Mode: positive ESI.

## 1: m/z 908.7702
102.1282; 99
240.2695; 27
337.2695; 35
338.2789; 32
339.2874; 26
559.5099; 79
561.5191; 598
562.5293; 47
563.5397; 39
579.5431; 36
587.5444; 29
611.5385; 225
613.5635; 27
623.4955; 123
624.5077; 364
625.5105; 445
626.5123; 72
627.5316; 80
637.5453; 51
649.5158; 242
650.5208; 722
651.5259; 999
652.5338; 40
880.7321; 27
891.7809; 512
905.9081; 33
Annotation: Ion formula probably C58H102NO6+. RT 10.5 min.

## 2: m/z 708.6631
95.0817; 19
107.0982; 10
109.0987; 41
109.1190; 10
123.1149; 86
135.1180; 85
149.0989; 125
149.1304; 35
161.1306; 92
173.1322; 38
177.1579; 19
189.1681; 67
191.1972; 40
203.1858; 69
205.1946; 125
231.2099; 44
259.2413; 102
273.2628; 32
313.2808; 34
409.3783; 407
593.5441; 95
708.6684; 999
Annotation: Ion formula probably C48H86NO2+. RT 10.3 min.

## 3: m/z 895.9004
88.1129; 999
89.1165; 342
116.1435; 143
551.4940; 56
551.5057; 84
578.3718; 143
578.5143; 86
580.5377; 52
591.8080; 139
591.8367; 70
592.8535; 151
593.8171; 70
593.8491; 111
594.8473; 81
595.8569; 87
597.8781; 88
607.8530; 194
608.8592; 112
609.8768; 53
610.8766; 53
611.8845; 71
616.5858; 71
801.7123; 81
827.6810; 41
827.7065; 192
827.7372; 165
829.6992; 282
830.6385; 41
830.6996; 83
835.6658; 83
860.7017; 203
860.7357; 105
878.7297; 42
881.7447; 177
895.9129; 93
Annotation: Small ions: 116.1435 C7H18N+, 88.1129 C5H14N+. RT 10.3 min.

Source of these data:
Organism: Homo sapiens
This injection: material: plasma
Project: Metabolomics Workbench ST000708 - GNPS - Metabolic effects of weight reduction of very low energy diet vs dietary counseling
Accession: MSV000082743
